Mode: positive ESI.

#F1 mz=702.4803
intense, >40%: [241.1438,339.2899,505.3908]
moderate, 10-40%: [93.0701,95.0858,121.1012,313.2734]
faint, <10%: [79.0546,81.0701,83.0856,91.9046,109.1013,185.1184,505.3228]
Candidate ion formulas, none certain: C37H68NO11+, score 0.67. The first would be C37H64O11 as [M+NH4]+. Assuming C37H68NO11+: assigned ions: 505.3908 C31H53O5+, 339.2899 C21H39O3+, 313.2734 C19H37O3+, 241.1438 C13H21O4+, 185.1184 C10H17O3+, 121.1012 C9H13+, 109.1013 C8H13+, 95.0858 C7H11+, 93.0701 C7H9+, 83.0856 C6H11+, 81.0701 C6H9+, 79.0546 C6H7+. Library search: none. Elutes at 7.4 min.

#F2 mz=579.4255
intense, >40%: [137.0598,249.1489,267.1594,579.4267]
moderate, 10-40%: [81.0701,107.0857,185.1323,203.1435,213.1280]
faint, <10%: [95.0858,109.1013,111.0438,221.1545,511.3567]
C34H59O7+; most likely C34H58O7 as [M+H]+. No structure assigned. Elutes at 7.4 min.
Peaks:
81.0701 C6H9+
95.0858 C7H11+
107.0857 C8H11+
109.1013 C8H13+
111.0438 C6H7O2+
137.0598 C8H9O2+
185.1323 C14H17+
203.1435 C14H19O+
213.1280 C15H17O+
221.1545 C14H21O2+
249.1489 C15H21O3+
267.1594 C15H23O4+
579.4267 C34H59O7+ (precursor)

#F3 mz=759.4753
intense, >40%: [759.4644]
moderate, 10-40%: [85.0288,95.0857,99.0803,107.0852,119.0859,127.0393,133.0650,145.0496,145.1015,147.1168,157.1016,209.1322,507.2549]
By mass alone: 157.1016 C12H13+, 147.1168 C11H15+, 145.1015 C11H13+, 145.0496 C6H9O4+, 127.0393 C6H7O3+, 119.0859 C9H11+, 107.0852 C8H11+, 99.0803 C6H11O+, 95.0857 C7H11+, 85.0288 C4H5O2+. Candidate ion formulas, none certain: C37H67N4O12+, score 0.13. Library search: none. Elutes at 7.4 min.

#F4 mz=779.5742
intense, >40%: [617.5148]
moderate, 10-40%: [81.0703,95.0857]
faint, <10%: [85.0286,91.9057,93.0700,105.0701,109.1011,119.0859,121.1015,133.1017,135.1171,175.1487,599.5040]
By mass alone: 135.1171 C10H15+, 121.1015 C9H13+, 109.1011 C8H13+, 95.0857 C7H11+, 93.0700 C7H9+, 85.0286 C4H5O2+, 81.0703 C6H9+. No formula scored well. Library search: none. Elutes at 7.4 min.

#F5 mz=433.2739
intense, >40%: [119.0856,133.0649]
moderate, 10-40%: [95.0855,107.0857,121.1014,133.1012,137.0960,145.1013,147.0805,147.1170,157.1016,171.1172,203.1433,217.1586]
C29H37O3+; most likely C29H36O3 as [M+H]+. No structure assigned. Elutes at 7.4 min.
Peaks:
95.0855 C7H11+
107.0857 C8H11+
119.0856 C9H11+
121.1014 C9H13+
133.0649 C9H9O+
133.1012 C10H13+
137.0960 C9H13O+
145.1013 C11H13+
147.0805 C10H11O+
147.1170 C11H15+
157.1016 C12H13+
171.1172 C13H15+
203.1433 C14H19O+
217.1586 C15H21O+

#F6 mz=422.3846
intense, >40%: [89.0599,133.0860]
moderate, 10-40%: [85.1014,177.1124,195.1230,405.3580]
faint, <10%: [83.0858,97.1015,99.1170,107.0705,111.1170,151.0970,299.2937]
[M+NH4]+ of C23H48O5; a weak lead is 2-[2-[2-(2-pentadecoxyethoxy)ethoxy]ethoxy]ethanol, CCCCCCCCCCCCCCCOCCOCCOCCOCCO or something close to it. Elutes at 7.6 min.
Chance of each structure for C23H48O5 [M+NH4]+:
52% 2-[2-[2-(2-pentadecoxyethoxy)ethoxy]ethoxy]ethanol, CCCCCCCCCCCCCCCOCCOCCOCCOCCO
48% not listed
Peaks:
85.1014 C6H13+
107.0705 C4H11O3+
151.0970 C6H15O4+
195.1230 C8H19O5+
405.3580 C23H49O5+ loss of NH3

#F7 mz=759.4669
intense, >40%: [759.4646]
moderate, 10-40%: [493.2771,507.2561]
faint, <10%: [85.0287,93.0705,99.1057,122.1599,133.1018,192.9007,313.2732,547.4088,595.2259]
Best ion formula, uncertain: C41H68NaO11+. Elutes at 7.5 min.
Peaks:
85.0287 C4H5O2+
93.0705 C7H9+
133.1018 C10H13+
313.2732 C19H37O3+
493.2771 C25H42NaO8+
507.2561 C25H40NaO9+
759.4646 C41H68NaO11+ (precursor)

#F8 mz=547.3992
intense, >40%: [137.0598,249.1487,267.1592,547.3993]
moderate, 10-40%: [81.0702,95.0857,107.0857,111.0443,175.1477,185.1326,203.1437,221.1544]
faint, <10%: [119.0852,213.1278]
Best ion formula, uncertain: C33H55O6+. Elutes at 7.3 min.
Peaks:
81.0702 C6H9+
95.0857 C7H11+
107.0857 C8H11+
111.0443 C6H7O2+
119.0852 C9H11+
137.0598 C8H9O2+
175.1477 C13H19+
185.1326 C14H17+
203.1437 C14H19O+
213.1278 C15H17O+
221.1544 C14H21O2+
249.1487 C15H21O3+
267.1592 C15H23O4+
547.3993 C33H55O6+ (precursor)

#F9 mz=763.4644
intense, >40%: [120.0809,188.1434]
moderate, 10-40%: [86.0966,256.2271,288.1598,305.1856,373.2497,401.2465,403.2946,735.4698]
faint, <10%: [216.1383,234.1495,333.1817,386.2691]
C43H63N4O8+; most likely C43H62N4O8 as [M+H]+. No structure assigned. Likely class: Peptidomimetics. Elutes at 7.5 min.
Peaks:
86.0966 C5H12N+
120.0809 C8H10N+
188.1434 C13H18N+
216.1383 C14H18NO+
234.1495 C14H20NO2+
256.2271 C15H30NO2+
288.1598 C17H22NO3+
305.1856 C17H25N2O3+
333.1817 C18H25N2O4+
373.2497 C22H33N2O3+
386.2691 C24H36NO3+
403.2946 C24H39N2O3+
735.4698 C42H63N4O7+ loss of CO

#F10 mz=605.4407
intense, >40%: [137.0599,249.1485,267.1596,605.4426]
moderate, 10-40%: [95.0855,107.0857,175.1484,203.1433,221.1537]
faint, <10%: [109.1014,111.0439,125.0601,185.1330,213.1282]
Candidate ion formulas, none certain: C36H61O7+, score 0.52. The first would be C36H60O7 as [M+H]+. Assuming C36H61O7+: fragment formulas: 267.1596 C15H23O4+, 249.1485 C15H21O3+, 221.1537 C14H21O2+, 213.1282 C15H17O+, 203.1433 C14H19O+, 185.1330 C14H17+, 175.1484 C13H19+, 137.0599 C8H9O2+, 125.0601 C7H9O2+, 111.0439 C6H7O2+, 109.1014 C8H13+, 107.0857 C8H11+, 95.0855 C7H11+. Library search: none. Elutes at 7.5 min.

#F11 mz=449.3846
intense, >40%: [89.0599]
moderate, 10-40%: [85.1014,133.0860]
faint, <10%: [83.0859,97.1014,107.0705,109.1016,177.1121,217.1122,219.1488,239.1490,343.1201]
[M+H]+ of C25H52O6; a weak lead is CCCCCCCCCCCCCCCOCCOCCOCCOCCOCCO or something close to it. Likely class: Organooxygen compounds. Elutes at 7.5 min.
Chance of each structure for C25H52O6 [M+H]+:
60% CCCCCCCCCCCCCCCOCCOCCOCCOCCOCCO
40% not listed
Peaks:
83.0859 C6H11+
85.1014 C6H13+
97.1014 C7H13+
107.0705 C4H11O3+
239.1490 C10H23O6+

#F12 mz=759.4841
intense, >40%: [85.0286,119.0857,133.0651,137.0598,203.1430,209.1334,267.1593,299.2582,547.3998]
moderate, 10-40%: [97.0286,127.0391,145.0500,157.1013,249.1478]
Candidate ion formulas, none certain: C47H67O8+, score 0.74. The first would be C47H66O8 as [M+H]+. Assuming C47H67O8+: assigned ions: 547.3998 C33H55O6+, 299.2582 C18H35O3+, 267.1593 C15H23O4+, 209.1334 C16H17+, 203.1430 C14H19O+, 157.1013 C12H13+, 145.0500 C6H9O4+, 137.0598 C8H9O2+, 133.0651 C9H9O+, 127.0391 C6H7O3+, 119.0857 C9H11+, 97.0286 C5H5O2+, 85.0286 C4H5O2+. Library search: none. Elutes at 7.3 min.

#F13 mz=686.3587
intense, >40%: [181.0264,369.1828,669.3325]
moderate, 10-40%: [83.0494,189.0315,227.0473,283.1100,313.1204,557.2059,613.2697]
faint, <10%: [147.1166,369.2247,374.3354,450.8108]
C34H58NO9P2+; most likely C34H54O9P2 as [M+NH4]+. No structure assigned. Elutes at 7.2 min.
Peaks:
83.0494 C5H7O+
147.1166 C11H15+
181.0264 C5H10O5P+
189.0315 C7H10O4P+
227.0473 C10H12O4P+
283.1100 C14H20O4P+
313.1204 C15H22O5P+
369.1828 C19H30O5P+
557.2059 C26H39O9P2+ loss of C8H19N
613.2697 C30H47O9P2+ loss of C4H11N
669.3325 C34H55O9P2+ loss of NH3

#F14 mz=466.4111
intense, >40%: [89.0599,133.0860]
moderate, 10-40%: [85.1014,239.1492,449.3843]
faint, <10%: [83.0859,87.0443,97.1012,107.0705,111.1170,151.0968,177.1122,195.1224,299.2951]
[M+NH4]+ of C25H52O6; a weak lead is CCCCCCCCCCCCCCCOCCOCCOCCOCCOCCO or something close to it. Elutes at 7.5 min.
Chance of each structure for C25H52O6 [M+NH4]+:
54% CCCCCCCCCCCCCCCOCCOCCOCCOCCOCCO
46% not listed
Peaks:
85.1014 C6H13+
97.1012 C7H13+
151.0968 C6H15O4+
239.1492 C10H23O6+
449.3843 C25H53O6+ loss of NH3

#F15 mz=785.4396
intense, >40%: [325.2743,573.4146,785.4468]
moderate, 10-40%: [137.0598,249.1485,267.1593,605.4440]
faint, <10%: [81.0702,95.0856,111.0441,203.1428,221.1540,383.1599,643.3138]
By mass alone: 111.0441 C6H7O2+, 95.0856 C7H11+, 81.0702 C6H9+. No formula scored well. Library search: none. Elutes at 7.5 min.

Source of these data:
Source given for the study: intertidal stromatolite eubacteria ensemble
MS platform: Q Exactive
Preparation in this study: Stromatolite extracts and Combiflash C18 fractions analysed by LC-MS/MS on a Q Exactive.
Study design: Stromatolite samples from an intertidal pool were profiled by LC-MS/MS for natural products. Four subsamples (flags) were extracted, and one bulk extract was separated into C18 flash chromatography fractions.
Setting: intertidal pool
Data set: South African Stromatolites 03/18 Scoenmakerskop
